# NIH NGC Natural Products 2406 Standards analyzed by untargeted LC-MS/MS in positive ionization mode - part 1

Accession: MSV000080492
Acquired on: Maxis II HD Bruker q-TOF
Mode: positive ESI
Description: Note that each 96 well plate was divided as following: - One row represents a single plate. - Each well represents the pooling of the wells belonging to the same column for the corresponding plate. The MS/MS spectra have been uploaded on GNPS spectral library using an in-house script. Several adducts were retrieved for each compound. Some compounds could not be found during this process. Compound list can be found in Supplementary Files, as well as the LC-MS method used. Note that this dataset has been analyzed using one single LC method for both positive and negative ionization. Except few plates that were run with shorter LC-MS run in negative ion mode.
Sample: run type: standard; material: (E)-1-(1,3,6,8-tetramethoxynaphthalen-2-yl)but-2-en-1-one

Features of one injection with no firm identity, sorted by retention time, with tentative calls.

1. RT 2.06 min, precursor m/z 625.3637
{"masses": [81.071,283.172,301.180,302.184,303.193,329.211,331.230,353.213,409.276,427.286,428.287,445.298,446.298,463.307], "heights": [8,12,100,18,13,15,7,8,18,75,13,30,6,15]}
Likely CC(C)(CCC(O)C(C)(O)C1CCC2(O)C3=CC(=O)C4CC(O)C(O)CC4(C)C3CCC12C)OC1OC(CO)C(O)C(O)C1O or a close isomer (C33H54O12, [M+H-H2O]+).
Ranked candidates for C33H54O12 [M+H-H2O]+: CC(C)(CCC(O)C(C)(O)C1CCC2(O)C3=CC(=O)C4CC(O)C(O)CC4(C)C3CCC12C)OC1OC(CO)C(O)C(O)C1O, p=0.20; CC(C)(O)CCC(OC1OC(CO)C(O)C(O)C1O)C(C)(O)C1CCC2(O)C3=CC(=O)C4CC(O)C(O)CC4(C)C3CCC12C, p=0.18; CC(C)(O)CCC(O)C(C)(O)C1CCC2(O)C3=CC(=O)C4CC(OC5OC(CO)C(O)C(O)C5O)C(O)CC4(C)C3CCC12C, p=0.12; CC(C)(O)CCC(O)C(C)(OC1OC(CO)C(O)C(O)C1O)C1CCC2(O)C3=CC(=O)C4CC(O)C(O)CC4(C)C3CCC12C, p=0.07; something else, p=0.43
Peak formulas, by exact mass: 81.071 C6H9+; 301.180 C19H25O3+; 303.193 C19H27O3+; 329.211 C21H29O3+; 331.230 C21H31O3+; 353.213 C16H33O8+; 409.276 C20H41O8+; 445.298 C27H41O5+; 463.307 C27H43O6+

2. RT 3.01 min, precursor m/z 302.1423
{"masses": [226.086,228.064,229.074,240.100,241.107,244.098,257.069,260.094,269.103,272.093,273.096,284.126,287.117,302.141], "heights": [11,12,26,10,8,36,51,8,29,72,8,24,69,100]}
Reads as metal adduct ion.

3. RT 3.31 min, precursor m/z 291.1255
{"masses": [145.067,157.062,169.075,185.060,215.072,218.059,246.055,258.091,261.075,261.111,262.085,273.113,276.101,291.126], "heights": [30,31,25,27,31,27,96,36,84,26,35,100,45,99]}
Best ion formula, uncertain: C16H19O5+.
Peak formulas, by exact mass: 185.060 C12H9O2+; 215.072 C13H11O3+ (C3H8O2 lost); 261.075 C14H13O5+ (C2H6 lost); 261.111 C15H17O4+ (CH2O lost); 273.113 C16H17O4+ (H2O lost); 291.126 C16H19O5+ (precursor)

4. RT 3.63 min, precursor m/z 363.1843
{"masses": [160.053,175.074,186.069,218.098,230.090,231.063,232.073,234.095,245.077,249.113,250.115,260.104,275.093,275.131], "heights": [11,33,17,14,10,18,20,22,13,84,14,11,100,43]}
Best ion formula, uncertain: C20H27O6+. This scan alone may not settle the call.
Peak formulas, by exact mass: 175.074 C11H11O2+; 231.063 C13H11O4+; 249.113 C14H17O4+; 275.093 C15H15O5+ (C5H12O lost); 275.131 C16H19O4+ (C4H8O2 lost)

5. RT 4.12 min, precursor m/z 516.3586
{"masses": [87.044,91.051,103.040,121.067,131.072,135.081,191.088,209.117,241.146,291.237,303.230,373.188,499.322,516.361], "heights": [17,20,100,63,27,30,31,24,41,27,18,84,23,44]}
Best ion formula, uncertain: C27H50NO8+. This scan alone may not settle the call.
Peak formulas, by exact mass: 87.044 C4H7O2+; 103.040 C4H7O3+; 131.072 C6H11O3+; 135.081 C9H11O+; 209.117 C12H17O3+; 373.188 C18H29O8+; 499.322 C27H47O8+ (NH3 lost)

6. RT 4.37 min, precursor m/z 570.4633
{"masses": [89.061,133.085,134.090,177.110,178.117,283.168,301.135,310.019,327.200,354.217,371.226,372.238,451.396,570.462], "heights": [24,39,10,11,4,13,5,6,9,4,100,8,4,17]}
C29H64NO9+; most likely C29H60O9 as [M+NH4]+. No structure assigned. This scan alone may not settle the call.
Ranked candidates for C29H60O9 [M+NH4]+: CCCCCCCCCCCC(C)OCCOCCOCCOCCOCCOCCOCCOCCO, p=0.21; CCCCCCCCCCCCCOCCOCCOCCOCCOCCOCCOCCOCCO, p=0.11; CCCCCCCCCCC(CC)OCCOCCOCCOCCOCCOCCOCCOCCO (in silico), p=0.03; CCCCCCC(CCCCCC)OCCOCCOCCOCCOCCOCCOCCOCCO (in silico), p=0.03; something else, p=0.62
Peak formulas, by exact mass: 89.061 C4H9O2+; 133.085 C6H13O3+; 327.200 C14H31O8+; 371.226 C16H35O9+; 570.462 C29H64NO9+ (precursor)

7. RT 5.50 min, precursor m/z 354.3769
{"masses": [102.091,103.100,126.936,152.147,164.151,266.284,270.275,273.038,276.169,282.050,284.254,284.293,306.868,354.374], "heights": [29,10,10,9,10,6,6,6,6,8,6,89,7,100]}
[M+H]+ of C23H47NO; a weak lead is amylamine-C18:0, CCCCCCCCCCCCCCCCCC(=O)NCCCCC or something close to it.
Peak formulas, by exact mass: 102.091 C5H12NO+; 266.284 C18H36N+ (C5H12O lost); 284.293 C18H38NO+ (C5H10 lost); 354.374 C23H48NO+ (precursor)

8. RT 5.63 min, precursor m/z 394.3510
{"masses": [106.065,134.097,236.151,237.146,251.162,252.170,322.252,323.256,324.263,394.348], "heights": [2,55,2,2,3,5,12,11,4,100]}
C28H44N+; most likely C28H43N as [M+H]+. No structure assigned. This scan alone may not settle the call.
Ranked candidates for C28H43N [M+H]+: DODPA, CC(C)(C)CC(C)(C)c1ccc(Nc2ccc(C(C)(C)CC(C)(C)C)cc2)cc1, p=0.30; CCC(C)(C)C(C)(C)c1ccc(Nc2ccc(C(C)(C)C(C)(C)CC)cc2)cc1, p=0.03; CCCCCC(C)(C)c1ccc(Nc2ccc(C(C)(C)CCCCC)cc2)cc1, p=0.03; something else, p=0.64
Peak formulas, by exact mass: 106.065 C7H8N+; 134.097 C9H12N+; 322.252 C23H32N+ (C5H12 lost); 394.348 C28H44N+ (precursor)
